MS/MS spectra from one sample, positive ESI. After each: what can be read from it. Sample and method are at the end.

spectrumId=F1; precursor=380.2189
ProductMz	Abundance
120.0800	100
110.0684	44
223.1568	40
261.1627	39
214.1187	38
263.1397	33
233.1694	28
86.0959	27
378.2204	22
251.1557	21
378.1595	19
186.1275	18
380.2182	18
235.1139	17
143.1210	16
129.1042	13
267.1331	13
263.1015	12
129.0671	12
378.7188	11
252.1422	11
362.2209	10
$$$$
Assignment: Ion formula probably C19H30N3O5+. Retention 152 s.
Candidates for C19H29N3O5 [M+H]+, with the chance of each: Leu-Phe-Thr, CC(C)CC(N)C(=O)NC(Cc1ccccc1)C(=O)NC(C(=O)O)C(C)O (0.09); Phe-Ile-Thr, CCC(C)C(NC(=O)C(N)Cc1ccccc1)C(=O)NC(C(=O)O)C(C)O (0.06); Ile-Phe-Thr, CCC(C)C(N)C(=O)NC(Cc1ccccc1)C(=O)NC(C(=O)O)C(C)O (0.06); Phe-Leu-Thr, CC(C)CC(NC(=O)C(N)Cc1ccccc1)C(=O)NC(C(=O)O)C(C)O (0.04); other (0.75)
Assigned peaks: 86.0959 = C5H12N+; 120.0800 = C8H10N+; 186.1275 = C13H16N+; 214.1187 = C9H16N3O3+; 223.1568 = C13H21NO2+•; 263.1015 = C13H15N2O4+; 263.1397 = C17H17N3+•; 267.1331 = C13H19N2O4+; 380.2182 = C19H30N3O5+ (precursor)

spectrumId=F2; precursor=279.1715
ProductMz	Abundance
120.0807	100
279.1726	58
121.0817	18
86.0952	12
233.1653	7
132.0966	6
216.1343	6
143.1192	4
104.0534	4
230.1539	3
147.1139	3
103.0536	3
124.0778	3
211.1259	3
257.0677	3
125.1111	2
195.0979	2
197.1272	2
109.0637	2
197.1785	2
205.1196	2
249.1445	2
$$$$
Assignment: Small ions: 120.0807 C8H10N+. Ranked ion formulas (unconfirmed): C15H23N2O3+, score 0.28. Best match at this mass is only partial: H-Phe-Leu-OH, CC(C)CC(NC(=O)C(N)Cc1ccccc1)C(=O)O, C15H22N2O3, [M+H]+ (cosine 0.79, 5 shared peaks). Retention 152 s.

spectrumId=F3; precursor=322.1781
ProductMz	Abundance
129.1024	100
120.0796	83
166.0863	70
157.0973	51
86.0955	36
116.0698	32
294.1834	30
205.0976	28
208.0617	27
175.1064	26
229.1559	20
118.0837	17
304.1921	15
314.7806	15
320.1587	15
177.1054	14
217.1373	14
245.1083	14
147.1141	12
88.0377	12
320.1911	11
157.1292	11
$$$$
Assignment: Small ions: 129.1024 C6H13N2O+, 116.0698 C5H10NO2+, 86.0955 C5H12N+. Formula: undetermined. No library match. Retention 152 s.

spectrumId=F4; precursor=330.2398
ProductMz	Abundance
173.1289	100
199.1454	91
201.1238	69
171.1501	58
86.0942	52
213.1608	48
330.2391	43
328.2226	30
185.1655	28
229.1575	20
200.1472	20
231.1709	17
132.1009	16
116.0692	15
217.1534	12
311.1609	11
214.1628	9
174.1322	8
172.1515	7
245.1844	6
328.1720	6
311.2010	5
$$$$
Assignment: Ion formula C16H32N3O4+; adduct and structure open. A better scan would help confirm this. Retention 153 s.

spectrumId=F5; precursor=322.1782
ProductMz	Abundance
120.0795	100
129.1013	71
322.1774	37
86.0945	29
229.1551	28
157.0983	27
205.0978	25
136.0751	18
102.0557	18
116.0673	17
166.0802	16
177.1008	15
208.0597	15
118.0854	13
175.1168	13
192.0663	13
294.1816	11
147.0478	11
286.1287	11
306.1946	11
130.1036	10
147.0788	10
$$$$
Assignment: Ion C16H24N3O4+, likely [M+H]+ of C16H23N3O4; structure open. A better scan would help confirm this. Retention 153 s.
Assigned peaks: 118.0854 = C5H12NO2+; 120.0795 = C8H10N+; 129.1013 = C6H13N2O+; 136.0751 = C8H10NO+; 147.0788 = C8H9N3+•; 177.1008 = C10H13N2O+; 208.0597 = C10H10NO4+; 322.1774 = C16H24N3O4+ (precursor)

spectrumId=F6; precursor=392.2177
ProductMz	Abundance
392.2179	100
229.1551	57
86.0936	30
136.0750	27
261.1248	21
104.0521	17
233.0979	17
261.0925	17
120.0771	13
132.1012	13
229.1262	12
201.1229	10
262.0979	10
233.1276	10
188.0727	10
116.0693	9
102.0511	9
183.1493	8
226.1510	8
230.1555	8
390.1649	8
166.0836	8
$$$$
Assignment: Ion formula probably C20H30N3O5+. A better scan would help confirm this. Retention 154 s.

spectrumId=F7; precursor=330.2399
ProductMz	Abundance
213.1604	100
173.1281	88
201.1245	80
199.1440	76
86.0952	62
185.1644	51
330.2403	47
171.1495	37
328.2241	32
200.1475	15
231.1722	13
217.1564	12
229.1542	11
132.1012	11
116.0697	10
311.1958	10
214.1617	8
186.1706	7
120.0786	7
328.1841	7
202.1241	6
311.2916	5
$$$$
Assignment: Ion C16H32N3O4+, likely [M+H]+ of C16H31N3O4; structure open. A better scan would help confirm this. Retention 154 s.
Assigned peaks: 86.0952 = C5H12N+; 116.0697 = C5H10NO2+; 132.1012 = C6H14NO2+; 171.1495 = C9H19N2O+; 173.1281 = C8H17N2O2+; 185.1644 = C10H21N2O+; 199.1440 = C10H19N2O2+; 217.1564 = C13H19N3+•; 229.1542 = C11H21N2O3+; 231.1722 = C14H21N3+•; 330.2403 = C16H32N3O4+ (precursor)

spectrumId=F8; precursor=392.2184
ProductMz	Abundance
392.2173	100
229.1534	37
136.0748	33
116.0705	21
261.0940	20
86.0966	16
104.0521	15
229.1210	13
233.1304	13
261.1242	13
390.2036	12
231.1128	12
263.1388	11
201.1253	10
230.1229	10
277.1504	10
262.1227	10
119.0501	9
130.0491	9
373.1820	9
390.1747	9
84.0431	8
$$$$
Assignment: Ion C20H30N3O5+, likely [M+H]+ of C20H29N3O5; structure open. A better scan would help confirm this. Retention 154 s.
Candidates for C20H29N3O5 [M+H]+, with the chance of each: Tyr-Pro-Ile, CCC(C)C(NC(=O)C1CCCN1C(=O)C(N)Cc1ccc(O)cc1)C(=O)O (0.06); Tyr-Pro-Leu, CC(C)CC(NC(=O)C1CCCN1C(=O)C(N)Cc1ccc(O)cc1)C(=O)O (0.05); other (0.89)
Assigned peaks: 86.0966 = C5H12N+; 116.0705 = C5H10NO2+; 130.0491 = C5H8NO3+; 136.0748 = C8H10NO+; 201.1253 = C12H15N3+•; 229.1210 = C15H17O2+; 229.1534 = C11H21N2O3+; 231.1128 = C13H15N2O2+; 261.1242 = C17H15N3+•; 262.1227 = C18H16NO+; 263.1388 = C14H19N2O3+; 392.2173 = C20H30N3O5+ (precursor)

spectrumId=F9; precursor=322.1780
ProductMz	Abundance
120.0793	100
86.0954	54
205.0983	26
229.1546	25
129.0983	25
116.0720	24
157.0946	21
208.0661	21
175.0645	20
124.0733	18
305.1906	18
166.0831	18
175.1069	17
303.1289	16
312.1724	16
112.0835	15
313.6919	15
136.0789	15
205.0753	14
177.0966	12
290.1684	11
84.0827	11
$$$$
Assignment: Ion formula probably C16H24N3O4+. A better scan would help confirm this. Retention 155 s.

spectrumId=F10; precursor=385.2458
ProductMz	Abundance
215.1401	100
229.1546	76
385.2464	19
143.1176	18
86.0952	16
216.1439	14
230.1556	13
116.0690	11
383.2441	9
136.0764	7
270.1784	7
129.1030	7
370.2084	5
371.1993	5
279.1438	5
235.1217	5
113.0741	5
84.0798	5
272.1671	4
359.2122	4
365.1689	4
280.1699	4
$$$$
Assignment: Ion formula probably C18H33N4O5+. A better scan would help confirm this. Retention 156 s.

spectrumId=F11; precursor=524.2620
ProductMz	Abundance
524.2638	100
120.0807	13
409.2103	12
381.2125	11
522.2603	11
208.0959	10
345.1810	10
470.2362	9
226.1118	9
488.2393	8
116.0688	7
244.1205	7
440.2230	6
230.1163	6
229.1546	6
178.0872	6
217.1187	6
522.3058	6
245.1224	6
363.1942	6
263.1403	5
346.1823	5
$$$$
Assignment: Mass differences fit 2 H2O to 488.2393. Small ions: 120.0807 C8H10N+. Formula: undetermined. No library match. Retention 156 s.

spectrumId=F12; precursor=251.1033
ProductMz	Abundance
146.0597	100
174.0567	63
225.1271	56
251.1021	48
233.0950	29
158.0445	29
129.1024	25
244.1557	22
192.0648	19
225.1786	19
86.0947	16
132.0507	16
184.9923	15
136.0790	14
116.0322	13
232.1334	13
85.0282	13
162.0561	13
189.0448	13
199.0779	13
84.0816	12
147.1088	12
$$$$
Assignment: Tentatively 2-acetamido-4-(2-aminophenyl)-4-oxobutanoic acid, CC(=O)NC(CC(=O)c1ccccc1N)C(=O)O (C12H14N2O4, [M+H]+). Retention 156 s.

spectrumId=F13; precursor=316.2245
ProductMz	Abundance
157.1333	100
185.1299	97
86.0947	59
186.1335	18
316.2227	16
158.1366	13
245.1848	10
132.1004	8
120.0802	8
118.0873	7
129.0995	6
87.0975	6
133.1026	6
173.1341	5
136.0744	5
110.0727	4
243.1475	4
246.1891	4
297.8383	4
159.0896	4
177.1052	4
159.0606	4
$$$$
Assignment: Ion formula probably C15H30N3O4+. A better scan would help confirm this. Retention 157 s.

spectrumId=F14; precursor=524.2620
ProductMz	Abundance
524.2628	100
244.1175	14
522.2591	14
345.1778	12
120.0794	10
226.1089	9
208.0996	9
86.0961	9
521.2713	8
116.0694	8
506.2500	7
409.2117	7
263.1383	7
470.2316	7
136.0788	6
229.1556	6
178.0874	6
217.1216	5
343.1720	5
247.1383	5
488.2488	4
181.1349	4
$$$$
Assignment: Mass differences fit H2O to 506.2500. Small ions: 86.0961 C5H12N+. Formula: undetermined. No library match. Retention 157 s.

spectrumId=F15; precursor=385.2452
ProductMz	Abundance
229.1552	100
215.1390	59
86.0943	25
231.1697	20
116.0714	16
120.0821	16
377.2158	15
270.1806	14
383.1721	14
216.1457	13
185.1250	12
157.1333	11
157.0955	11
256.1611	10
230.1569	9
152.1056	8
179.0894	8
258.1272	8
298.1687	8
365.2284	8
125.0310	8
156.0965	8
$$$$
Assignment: Ion formula C18H33N4O5+; adduct and structure open. A better scan would help confirm this. Retention 157 s.

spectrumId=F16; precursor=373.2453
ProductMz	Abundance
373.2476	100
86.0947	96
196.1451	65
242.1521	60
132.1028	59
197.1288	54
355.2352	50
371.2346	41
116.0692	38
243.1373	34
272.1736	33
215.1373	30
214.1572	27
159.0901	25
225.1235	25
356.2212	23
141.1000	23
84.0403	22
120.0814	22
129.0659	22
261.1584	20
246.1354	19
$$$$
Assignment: Small ions: 129.0659 C5H9N2O2+. Formula: undetermined. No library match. Retention 158 s.

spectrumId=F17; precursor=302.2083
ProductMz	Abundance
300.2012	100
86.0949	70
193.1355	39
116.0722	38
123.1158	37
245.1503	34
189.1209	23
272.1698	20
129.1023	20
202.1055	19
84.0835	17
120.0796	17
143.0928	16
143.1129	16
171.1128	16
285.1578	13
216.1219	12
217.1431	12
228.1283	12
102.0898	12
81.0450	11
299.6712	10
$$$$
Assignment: Ion formula probably C14H28N3O4+. A better scan would help confirm this. Much of the strong signal is not assigned to this ion. Retention 158 s.

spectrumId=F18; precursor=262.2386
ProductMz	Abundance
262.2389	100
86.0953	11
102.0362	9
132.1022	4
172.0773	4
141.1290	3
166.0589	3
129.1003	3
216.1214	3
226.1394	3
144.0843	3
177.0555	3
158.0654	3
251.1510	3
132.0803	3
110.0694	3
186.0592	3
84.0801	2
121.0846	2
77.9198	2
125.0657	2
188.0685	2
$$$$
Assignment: Formula: undetermined. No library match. Retention 159 s.

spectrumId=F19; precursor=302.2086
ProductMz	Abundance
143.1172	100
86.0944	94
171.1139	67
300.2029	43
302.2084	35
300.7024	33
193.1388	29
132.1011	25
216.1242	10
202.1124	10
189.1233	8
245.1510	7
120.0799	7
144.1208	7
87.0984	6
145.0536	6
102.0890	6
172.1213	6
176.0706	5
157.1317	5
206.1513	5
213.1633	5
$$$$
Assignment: Ion formula probably C14H28N3O4+. A better scan would help confirm this. Retention 159 s.

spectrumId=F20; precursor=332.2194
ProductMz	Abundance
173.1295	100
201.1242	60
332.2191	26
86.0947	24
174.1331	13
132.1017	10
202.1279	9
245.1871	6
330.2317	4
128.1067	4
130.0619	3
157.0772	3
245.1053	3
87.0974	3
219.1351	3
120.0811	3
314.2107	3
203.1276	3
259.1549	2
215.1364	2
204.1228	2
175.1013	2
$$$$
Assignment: Ion formula probably C15H30N3O5+. A better scan would help confirm this. Retention 160 s.

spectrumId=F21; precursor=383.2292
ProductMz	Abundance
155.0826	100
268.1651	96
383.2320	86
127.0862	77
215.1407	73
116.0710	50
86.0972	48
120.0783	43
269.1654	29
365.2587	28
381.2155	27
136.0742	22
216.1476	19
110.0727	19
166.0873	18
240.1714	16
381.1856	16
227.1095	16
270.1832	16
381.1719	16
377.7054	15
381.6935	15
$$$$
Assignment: Small ions: 127.0862 C6H11N2O+. Formula: undetermined. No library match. Retention 160 s.

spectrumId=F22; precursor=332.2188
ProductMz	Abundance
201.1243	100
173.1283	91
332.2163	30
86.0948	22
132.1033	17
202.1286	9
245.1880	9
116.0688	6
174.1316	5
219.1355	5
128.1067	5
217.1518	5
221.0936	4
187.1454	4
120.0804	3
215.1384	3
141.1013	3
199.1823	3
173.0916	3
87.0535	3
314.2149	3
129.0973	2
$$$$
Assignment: Ion formula C15H30N3O5+; adduct and structure open. A better scan would help confirm this. Retention 161 s.

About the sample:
Organism or sample type: Mus musculus
Mass spectrometer: maXis
Preparation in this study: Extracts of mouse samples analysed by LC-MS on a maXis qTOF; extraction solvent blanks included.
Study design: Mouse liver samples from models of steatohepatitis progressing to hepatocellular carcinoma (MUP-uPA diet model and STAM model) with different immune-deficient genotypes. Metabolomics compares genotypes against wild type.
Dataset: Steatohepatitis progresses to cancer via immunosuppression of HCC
